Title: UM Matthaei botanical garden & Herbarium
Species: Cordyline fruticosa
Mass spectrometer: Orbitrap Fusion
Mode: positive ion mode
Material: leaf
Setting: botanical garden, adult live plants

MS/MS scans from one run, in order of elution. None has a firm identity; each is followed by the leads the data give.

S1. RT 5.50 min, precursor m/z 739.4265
m/z 69.0705 : 49 = C5H9+; 85.0290 : 112 = C4H5O2+; 109.0649 : 50 = C7H9O+; 115.0756 : 114 = C6H11O2+; 121.1014 : 41 = C9H13+; 127.0387 : 50; 145.0497 : 70 = C6H9O4+; 147.1168 : 36; 157.1016 : 55 = C12H13+; 167.1065 : 71 = C10H15O2+; 253.1950 : 708 = C19H25+; 255.2109 : 39; 271.2056 : 1000 = C19H27O+; 283.2413 : 44 = C21H31+; 397.3082 : 44; 433.2579 : 73 = C25H37O6+; 577.3737 : 203 = C33H53O8+; 739.4255 : 41 = precursor.
Annotation: Best ion formula, uncertain: C39H63O13+. Class: Steroids and steroid derivatives.

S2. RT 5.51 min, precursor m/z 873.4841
m/z 73.0290 : 83 = C3H5O2+; 85.0290 : 166 = C4H5O2+; 97.0290 : 64 = C5H5O2+; 109.0652 : 53 = C7H9O+; 115.0391 : 84 = C5H7O3+; 115.0757 : 110 = C6H11O2+; 127.0393 : 61; 145.0497 : 113 = C6H9O4+; 167.1064 : 56 = C10H15O2+; 255.2106 : 827 = C19H27+; 273.2213 : 1000 = C19H29O+; 285.2575 : 49 = C21H33+; 399.3264 : 79 = C27H43O2+; 405.2654 : 70 = C24H37O5+; 417.3358 : 105 = C27H45O3+; 435.2740 : 229 = C25H39O6+; 567.3144 : 52 = C30H47O10+; 711.4373 : 67.
Annotation: Tentatively CC1CCC2(OC1)OC1CC3C4CCC5CC(OC6OC(COC7OCC(O)C(O)C7O)C(OC7OC(CO)C(O)C(O)C7O)C(O)C6O)CCC5(C)C4CCC3(C)C1C2C or a related isomer (C44H72O17, [M+H]+).

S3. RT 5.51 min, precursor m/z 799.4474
m/z 69.0706 : 47 = C5H9+; 85.0290 : 134 = C4H5O2+; 97.0290 : 42 = C5H5O2+; 109.0652 : 49 = C7H9O+; 115.0755 : 122 = C6H11O2+; 127.0392 : 74; 145.0500 : 43 = C6H9O4+; 147.1169 : 222 = C11H15+; 159.1166 : 40; 167.1066 : 54 = C10H15O2+; 253.1950 : 632 = C19H25+; 271.2056 : 1000 = C19H27O+; 283.2422 : 68 = C21H31+; 331.2267 : 386 = C21H31O3+; 397.3100 : 61 = C27H41O2+; 433.2575 : 53 = C25H37O6+; 493.2781 : 165 = C27H41O8+; 637.3959 : 126 = C35H57O10+.
Annotation: Likely formula C41H66O15 ([M+H]+, ion C41H67O15+). Class: Steroids and steroid derivatives.

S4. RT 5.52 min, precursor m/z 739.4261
m/z 69.0707 : 50 = C5H9+; 85.0289 : 131 = C4H5O2+; 97.0290 : 43 = C5H5O2+; 109.0653 : 52 = C7H9O+; 115.0755 : 97 = C6H11O2+; 127.0394 : 45; 145.0494 : 64 = C6H9O4+; 147.1173 : 41 = C11H15+; 159.1170 : 48 = C12H15+; 167.1064 : 65 = C10H15O2+; 253.1949 : 817 = C19H25+; 271.2054 : 1000 = C19H27O+; 379.3011 : 39; 397.3107 : 56 = C27H41O2+; 415.3210 : 38; 433.2581 : 449 = C25H37O6+; 577.3728 : 188 = C33H53O8+; 739.4307 : 45 = precursor.
Annotation: Likely formula C39H62O13 ([M+H]+, ion C39H63O13+). Class: Steroids and steroid derivatives.
Candidates, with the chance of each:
Funkioside C, CC1CCC2(OC1)OC1CC3C4CC=C5CC(OC6OC(CO)C(OC7OC(CO)C(O)C(O)C7O)C(O)C6O)CCC5(C)C4CCC3(C)C1C2C as [M+H]+ (0.09)
CC(CCC1(O)OC2CC3C4CC=C5CC(OC6OC(CO)C(O)C(O)C6O)CCC5(C)C4CCC3(C)C2C1C)COC1OC(CO)C(O)C(O)C1O as [M+H-H2O]+ (0.08)
Melongoside F, CC1CCC2(OC1)OC1CC3C4CC=C5CC(OC6OC(CO)C(O)C(O)C6OC6OC(CO)C(O)C(O)C6O)CCC5(C)C4CCC3(C)C1C2C as [M+H]+ (0.05)
none of these (0.78)

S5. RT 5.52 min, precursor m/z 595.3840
m/z 85.0291 : 61 = C4H5O2+; 115.0756 : 48 = C6H11O2+; 127.0392 : 33; 133.1015 : 26; 145.0500 : 31; 147.1171 : 32; 167.1070 : 31; 227.1794 : 71 = C17H23+; 253.1951 : 103 = C19H25+; 271.2057 : 281 = C19H27O+; 289.2161 : 1000 = C19H29O2+; 307.2270 : 34; 379.2979 : 27; 397.3078 : 35; 433.3297 : 96 = C27H45O4+; 451.2707 : 27; 469.2804 : 217 = C25H41O8+; 595.3831 : 43 = precursor.
Annotation: Likely formula C33H54O9 ([M+H]+, ion C33H55O9+). Class: Steroids and steroid derivatives.

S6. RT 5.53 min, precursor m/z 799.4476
m/z 69.0706 : 48 = C5H9+; 85.0288 : 86 = C4H5O2+; 97.0287 : 50 = C5H5O2+; 109.0651 : 51 = C7H9O+; 115.0756 : 112 = C6H11O2+; 127.0392 : 49; 145.0500 : 50 = C6H9O4+; 147.1168 : 223 = C11H15+; 167.1072 : 48 = C10H15O2+; 253.1951 : 645 = C19H25+; 271.2054 : 1000 = C19H27O+; 283.2422 : 59 = C21H31+; 331.2268 : 385 = C21H31O3+; 397.3108 : 66 = C27H41O2+; 415.3235 : 45; 433.2570 : 60 = C25H37O6+; 493.2790 : 176 = C27H41O8+; 637.3928 : 146 = C35H57O10+.
Annotation: Likely formula C41H66O15 ([M+H]+, ion C41H67O15+).

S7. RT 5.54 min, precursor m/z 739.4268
m/z 69.0705 : 21; 85.0290 : 97 = C4H5O2+; 97.0288 : 25; 109.0651 : 42 = C7H9O+; 115.0756 : 40; 127.0391 : 44; 145.0495 : 47 = C6H9O4+; 147.1169 : 22; 167.1066 : 63 = C10H15O2+; 251.1793 : 58 = C19H23+; 253.1949 : 721 = C19H25+; 269.1899 : 30; 271.2055 : 469 = C19H27O+; 397.3103 : 43 = C27H41O2+; 415.2481 : 35; 433.2583 : 1000 = C25H37O6+; 577.3734 : 193 = C33H53O8+; 739.4262 : 30 = precursor.
Annotation: Tentatively CC(CCC1(O)OC2CC3C4CC=C5CC(OC6OC(CO)C(O)C(O)C6O)CCC5(C)C4CCC3(C)C2C1C)COC1OC(CO)C(O)C(O)C1O or a related isomer (C39H64O14, [M+H-H2O]+).
Candidates, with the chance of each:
CC(CCC1(O)OC2CC3C4CC=C5CC(OC6OC(CO)C(O)C(O)C6O)CCC5(C)C4CCC3(C)C2C1C)COC1OC(CO)C(O)C(O)C1O as [M+H-H2O]+ (0.12)
Funkioside C, CC1CCC2(OC1)OC1CC3C4CC=C5CC(OC6OC(CO)C(OC7OC(CO)C(O)C(O)C7O)C(O)C6O)CCC5(C)C4CCC3(C)C1C2C as [M+H]+ (0.12)
Melongoside F, CC1CCC2(OC1)OC1CC3C4CC=C5CC(OC6OC(CO)C(O)C(O)C6OC6OC(CO)C(O)C(O)C6O)CCC5(C)C4CCC3(C)C1C2C as [M+H]+ (0.07)
CC1CCC2(OC1)OC1CC3C4CC=C5CC(OC6OC(CO)C(O)C(OC7OC(CO)C(O)C(O)C7O)C6O)CCC5(C)C4CCC3(C)C1C2C as [M+H]+ (0.04)
none of these (0.65)

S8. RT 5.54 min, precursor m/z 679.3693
m/z 85.0289 : 83 = C4H5O2+; 109.0286 : 62 = C6H5O2+; 115.0760 : 127 = C6H11O2+; 127.0390 : 133; 139.0750 : 83 = C8H11O2+; 145.0499 : 73 = C6H9O4+; 159.0290 : 51 = C6H7O5+; 167.1071 : 57 = C10H15O2+; 187.1123 : 46 = C13H15O+; 231.0491 : 68 = C9H11O7+; 241.1948 : 199 = C18H25+; 251.1793 : 298 = C19H23+; 255.2106 : 52 = C19H27+; 269.1898 : 541 = C19H25O+; 287.2004 : 1000 = C19H27O2+; 395.2957 : 48 = C27H39O2+; 431.3158 : 155 = C27H43O4+; 679.3641 : 115 = precursor.
Annotation: Likely formula C36H54O12 ([M+H]+, ion C36H55O12+).

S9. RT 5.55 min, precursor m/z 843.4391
m/z 85.0289 : 217 = C4H5O2+; 97.0287 : 71 = C5H5O2+; 105.0186 : 70 = C3H5O4+; 109.0287 : 109 = C6H5O2+; 115.0756 : 58 = C6H11O2+; 127.0391 : 232; 145.0494 : 124 = C6H9O4+; 147.1168 : 260 = C11H15+; 159.0286 : 61 = C6H7O5+; 231.0498 : 73 = C9H11O7+; 243.2106 : 138 = C18H27+; 253.1949 : 664 = C19H25+; 271.2054 : 908 = C19H27O+; 289.2161 : 542 = C19H29O2+; 397.3103 : 62 = C27H41O2+; 415.3206 : 112 = C27H43O3+; 451.2688 : 1000 = C25H39O7+; 595.3835 : 184 = C33H55O9+.
Annotation: Likely formula C42H66O17 ([M+H]+, ion C42H67O17+). Class: Steroids and steroid derivatives.

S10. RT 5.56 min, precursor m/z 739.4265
m/z 85.0290 : 127 = C4H5O2+; 97.0289 : 34; 109.0651 : 52 = C7H9O+; 115.0757 : 60 = C6H11O2+; 127.0392 : 63; 145.0499 : 47 = C6H9O4+; 167.1069 : 87 = C10H15O2+; 171.1165 : 25; 251.1793 : 59 = C19H23+; 253.1948 : 861 = C19H25+; 271.1768 : 40; 271.2054 : 527 = C19H27O+; 283.2400 : 38; 397.3122 : 45 = C27H41O2+; 415.2479 : 55 = C25H35O5+; 433.2585 : 1000 = C25H37O6+; 577.3719 : 214 = C33H53O8+; 739.4182 : 34 = precursor.
Annotation: Likely formula C39H62O13 ([M+H]+, ion C39H63O13+).
Candidates, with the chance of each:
Funkioside C, CC1CCC2(OC1)OC1CC3C4CC=C5CC(OC6OC(CO)C(OC7OC(CO)C(O)C(O)C7O)C(O)C6O)CCC5(C)C4CCC3(C)C1C2C as [M+H]+ (0.09)
CC(CCC1(O)OC2CC3C4CC=C5CC(OC6OC(CO)C(O)C(O)C6O)CCC5(C)C4CCC3(C)C2C1C)COC1OC(CO)C(O)C(O)C1O as [M+H-H2O]+ (0.08)
Melongoside F, CC1CCC2(OC1)OC1CC3C4CC=C5CC(OC6OC(CO)C(O)C(O)C6OC6OC(CO)C(O)C(O)C6O)CCC5(C)C4CCC3(C)C1C2C as [M+H]+ (0.05)
none of these (0.78)

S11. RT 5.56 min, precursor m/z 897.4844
m/z 97.0289 : 46 = C5H5O2+; 115.0756 : 48 = C6H11O2+; 123.0443 : 61 = C7H7O2+; 127.0390 : 106; 141.0546 : 327 = C7H9O3+; 147.1168 : 225 = C11H15+; 159.0652 : 678 = C7H11O4+; 253.1949 : 1000 = C19H25+; 269.1898 : 58 = C19H25O+; 271.2054 : 527 = C19H27O+; 285.0966 : 175 = C13H17O7+; 289.2162 : 84 = C19H29O2+; 303.1071 : 111 = C13H19O8+; 397.3097 : 55 = C27H41O2+; 415.3205 : 67 = C27H43O3+; 555.2955 : 67 = C32H43O8+; 573.3054 : 256 = C32H45O9+; 591.3166 : 174 = C32H47O10+.
Annotation: Best ion formula, uncertain: C46H73O17+.

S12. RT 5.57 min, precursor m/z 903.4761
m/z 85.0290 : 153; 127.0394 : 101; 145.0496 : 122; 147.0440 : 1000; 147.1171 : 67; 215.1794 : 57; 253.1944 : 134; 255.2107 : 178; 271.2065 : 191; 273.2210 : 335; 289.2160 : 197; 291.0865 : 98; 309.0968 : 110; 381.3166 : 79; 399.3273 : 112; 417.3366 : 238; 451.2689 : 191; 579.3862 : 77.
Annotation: Fragments with one fitting formula: 147.1171 C11H15+, 85.0290 C4H5O2+.

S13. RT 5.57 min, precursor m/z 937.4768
m/z 617.3685 : 62; 757.4144 : 38; 779.4192 : 305; 797.4277 : 175 = C39H66NaO15+; 901.4523 : 33; 919.4657 : 1000 = C46H72NaO17+ (H2O lost); 937.4751 : 466 = precursor.
Annotation: Best ion formula, uncertain: C46H74NaO18+.

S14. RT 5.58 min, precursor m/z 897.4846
m/z 97.0288 : 46 = C5H5O2+; 123.0443 : 79 = C7H7O2+; 127.0390 : 107; 141.0546 : 351 = C7H9O3+; 147.1168 : 192 = C11H15+; 159.0652 : 662 = C7H11O4+; 253.1949 : 1000 = C19H25+; 267.0863 : 56 = C13H15O6+; 269.1899 : 57 = C19H25O+; 271.2055 : 581 = C19H27O+; 285.0964 : 169 = C13H17O7+; 289.2163 : 148 = C19H29O2+; 303.1076 : 120 = C13H19O8+; 397.3091 : 74 = C27H41O2+; 415.3205 : 73 = C27H43O3+; 555.2948 : 70 = C32H43O8+; 573.3065 : 213 = C32H45O9+; 591.3166 : 175 = C32H47O10+.
Annotation: Best ion formula, uncertain: C46H73O17+.

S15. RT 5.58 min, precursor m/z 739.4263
m/z 69.0706 : 44 = C5H9+; 85.0290 : 123 = C4H5O2+; 115.0756 : 89 = C6H11O2+; 127.0391 : 58; 145.0497 : 48 = C6H9O4+; 147.1168 : 63 = C11H15+; 167.1067 : 66 = C10H15O2+; 251.1790 : 41 = C19H23+; 253.1949 : 1000 = C19H25+; 255.2109 : 67 = C19H27+; 271.2054 : 384 = C19H27O+; 283.2424 : 38; 289.2162 : 90 = C19H29O2+; 379.2975 : 36; 397.3091 : 63 = C27H41O2+; 433.2582 : 461 = C25H37O6+; 451.2693 : 39; 577.3753 : 163 = C33H53O8+.
Annotation: Tentatively CC(CCC1(O)OC2CC3C4CC=C5CC(OC6OC(CO)C(O)C(O)C6O)CCC5(C)C4CCC3(C)C2C1C)COC1OC(CO)C(O)C(O)C1O or a related isomer (C39H64O14, [M+H-H2O]+).
Candidates, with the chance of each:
CC(CCC1(O)OC2CC3C4CC=C5CC(OC6OC(CO)C(O)C(O)C6O)CCC5(C)C4CCC3(C)C2C1C)COC1OC(CO)C(O)C(O)C1O as [M+H-H2O]+ (0.13)
Funkioside C, CC1CCC2(OC1)OC1CC3C4CC=C5CC(OC6OC(CO)C(OC7OC(CO)C(O)C(O)C7O)C(O)C6O)CCC5(C)C4CCC3(C)C1C2C as [M+H]+ (0.13)
Melongoside F, CC1CCC2(OC1)OC1CC3C4CC=C5CC(OC6OC(CO)C(O)C(O)C6OC6OC(CO)C(O)C(O)C6O)CCC5(C)C4CCC3(C)C1C2C as [M+H]+ (0.07)
CC1CCC2(OC1)OC1CC3C4CC=C5CC(OC6OC(CO)C(O)C(OC7OC(CO)C(O)C(O)C7O)C6O)CCC5(C)C4CCC3(C)C1C2C as [M+H]+ (0.04)
none of these (0.63)

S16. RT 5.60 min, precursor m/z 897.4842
m/z 85.0288 : 86 = C4H5O2+; 97.0288 : 106 = C5H5O2+; 123.0442 : 87 = C7H7O2+; 127.0391 : 160; 141.0546 : 390 = C7H9O3+; 145.0496 : 87 = C6H9O4+; 147.1168 : 267 = C11H15+; 159.0652 : 577 = C7H11O4+; 243.2103 : 118 = C18H27+; 253.1949 : 987 = C19H25+; 271.2055 : 1000 = C19H27O+; 285.0969 : 163 = C13H17O7+; 289.2161 : 542 = C19H29O2+; 303.1073 : 94 = C13H19O8+; 415.3200 : 91 = C27H43O3+; 451.2687 : 695 = C25H39O7+; 573.3071 : 109 = C32H45O9+; 591.3184 : 84 = C32H47O10+.
Annotation: Best ion formula, uncertain: C46H73O17+.

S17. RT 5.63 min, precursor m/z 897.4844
m/z 85.0289 : 93 = C4H5O2+; 97.0292 : 87 = C5H5O2+; 109.0653 : 78 = C7H9O+; 123.0445 : 78 = C7H7O2+; 127.0392 : 161; 141.0546 : 405 = C7H9O3+; 143.0858 : 72 = C11H11+; 147.1168 : 251 = C11H15+; 159.0652 : 539 = C7H11O4+; 167.1061 : 80 = C10H15O2+; 243.2112 : 129 = C18H27+; 253.1950 : 820 = C19H25+; 271.2054 : 1000 = C19H27O+; 285.0970 : 153 = C13H17O7+; 289.2159 : 501 = C19H29O2+; 397.3100 : 89 = C27H41O2+; 415.3216 : 77 = C27H43O3+; 451.2686 : 815 = C25H39O7+.
Annotation: Best ion formula, uncertain: C46H73O17+.

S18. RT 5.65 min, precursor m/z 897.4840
m/z 85.0290 : 89 = C4H5O2+; 97.0287 : 88 = C5H5O2+; 109.0650 : 86 = C7H9O+; 123.0442 : 124 = C7H7O2+; 127.0390 : 160; 141.0546 : 497 = C7H9O3+; 145.0495 : 120 = C6H9O4+; 147.1169 : 264 = C11H15+; 159.0652 : 612 = C7H11O4+; 167.1066 : 102 = C10H15O2+; 243.2107 : 138 = C18H27+; 253.1950 : 787 = C19H25+; 271.2055 : 1000 = C19H27O+; 285.0970 : 116 = C13H17O7+; 289.2162 : 540 = C19H29O2+; 397.3093 : 85 = C27H41O2+; 415.3206 : 103 = C27H43O3+; 451.2690 : 884 = C25H39O7+.
Annotation: Best ion formula, uncertain: C46H73O17+.

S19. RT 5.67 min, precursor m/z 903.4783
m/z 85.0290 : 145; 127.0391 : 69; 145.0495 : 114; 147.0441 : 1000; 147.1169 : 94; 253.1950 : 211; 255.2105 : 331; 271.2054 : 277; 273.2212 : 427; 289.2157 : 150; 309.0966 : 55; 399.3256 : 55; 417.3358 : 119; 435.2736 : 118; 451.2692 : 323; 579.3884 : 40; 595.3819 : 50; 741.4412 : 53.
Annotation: Fragments with one fitting formula: 147.1169 C11H15+, 85.0290 C4H5O2+.

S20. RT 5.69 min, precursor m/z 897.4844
m/z 85.0290 : 76 = C4H5O2+; 115.0757 : 94 = C6H11O2+; 127.0388 : 120; 141.0546 : 341 = C7H9O3+; 143.0855 : 65 = C11H11+; 145.0495 : 75 = C6H9O4+; 147.1168 : 270 = C11H15+; 159.0652 : 466 = C7H11O4+; 243.2105 : 135 = C18H27+; 253.1949 : 757 = C19H25+; 271.2054 : 1000 = C19H27O+; 285.0965 : 108 = C13H17O7+; 289.2158 : 628 = C19H29O2+; 303.1070 : 119 = C13H19O8+; 415.3210 : 93 = C27H43O3+; 451.2687 : 898 = C25H39O7+; 595.3832 : 172 = C33H55O9+; 897.4869 : 126 = precursor.
Annotation: Best ion formula, uncertain: C46H73O17+.

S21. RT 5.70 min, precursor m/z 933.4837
m/z 85.0289 : 25; 109.0648 : 24; 145.0286 : 75 = C9H5O2+; 147.1167 : 76 = C11H15+; 177.0545 : 1000 = C10H9O3+; 243.2097 : 39; 253.1947 : 216 = C19H25+; 271.2053 : 230 = C19H27O+; 289.2161 : 148 = C19H29O2+; 321.0968 : 26; 339.1071 : 41; 397.3099 : 27; 451.2686 : 283; 595.3858 : 20.
Annotation: Best ion formula, uncertain: C47H74NaO17+. Another ion of the same compound would help confirm this.

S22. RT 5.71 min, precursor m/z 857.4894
m/z 69.0705 : 63 = C5H9+; 71.0498 : 151 = C4H7O+; 73.0290 : 102 = C3H5O2+; 85.0290 : 552 = C4H5O2+; 109.0652 : 68 = C7H9O+; 111.0444 : 58 = C6H7O2+; 115.0752 : 100 = C6H11O2+; 129.0547 : 387 = C6H9O3+; 145.0495 : 56 = C6H9O4+; 147.0652 : 185 = C6H11O4+; 167.1068 : 120 = C10H15O2+; 255.2105 : 785 = C19H27+; 273.2209 : 1000 = C19H29O+; 417.3340 : 64; 419.2787 : 66 = C25H39O5+; 435.2741 : 89 = C25H39O6+; 581.3341 : 186 = C31H49O10+; 725.4460 : 113 = C39H65O12+.
Annotation: Tentatively CC1CCC2(OC1)OC1CC3C4CCC5CC(OC6OC(CO)C(OC7OC(C)C(O)C(O)C7O)C(O)C6OC6OCC(O)C(O)C6O)CCC5(C)C4CCC3(C)C1C2C or a related isomer (C44H72O16, [M+H]+).

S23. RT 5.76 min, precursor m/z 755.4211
m/z 85.0289 : 69 = C4H5O2+; 115.0755 : 55 = C6H11O2+; 127.0393 : 38; 147.1170 : 94 = C11H15+; 159.1171 : 43 = C12H15+; 167.1062 : 57 = C10H15O2+; 253.1949 : 1000 = C19H25+; 255.2112 : 63 = C19H27+; 269.1898 : 39; 271.2064 : 68 = C19H27O+; 283.2421 : 38; 395.2949 : 39; 397.3091 : 156 = C27H41O2+; 413.3044 : 81 = C27H41O3+; 431.3151 : 44 = C27H43O4+; 449.2536 : 69 = C25H37O7+; 451.2702 : 53 = C25H39O7+; 593.3679 : 117 = C33H53O9+.
Annotation: Likely formula C39H62O14 ([M+H]+, ion C39H63O14+).

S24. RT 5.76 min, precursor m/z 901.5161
m/z 71.0498 : 253 = C4H7O+; 83.0860 : 62 = C6H11+; 85.0289 : 740 = C4H5O2+; 127.0394 : 100; 129.0548 : 453 = C6H9O3+; 129.0909 : 225 = C7H13O2+; 145.0493 : 66 = C6H9O4+; 147.0654 : 165 = C6H11O4+; 163.0605 : 60 = C6H11O5+; 255.2105 : 1000 = C19H27+; 273.2213 : 795 = C19H29O+; 285.2564 : 51; 413.3422 : 69 = C28H45O2+; 431.3524 : 84 = C28H47O3+; 435.2736 : 278 = C25H39O6+; 581.3320 : 59 = C31H49O10+; 593.4060 : 293 = C34H57O8+; 739.4656 : 55 = C40H67O12+.
Annotation: Likely formula C46H76O17 ([M+H]+, ion C46H77O17+).

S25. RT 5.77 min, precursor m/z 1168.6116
m/z 83.0497 : 114 = C5H7O+; 85.0290 : 326 = C4H5O2+; 91.0553 : 30; 111.0439 : 156 = C6H7O2+; 127.0391 : 102; 129.0547 : 57 = C6H9O3+; 145.0498 : 34; 163.0607 : 58 = C6H11O5+; 171.0651 : 1000 = C8H11O4+; 231.0855 : 152 = C10H15O6+; 271.2064 : 65 = C19H27O+; 329.2598 : 35; 363.3051 : 206 = C27H39+; 381.3141 : 260 = C27H41O+; 399.3253 : 120 = C27H43O2+; 647.4631 : 32; 844.8109 : 37; 869.7019 : 36.
Annotation: Likely formula C55H90O25 ([M+NH4]+, ion C55H94NO25+). Class: Steroids and steroid derivatives.
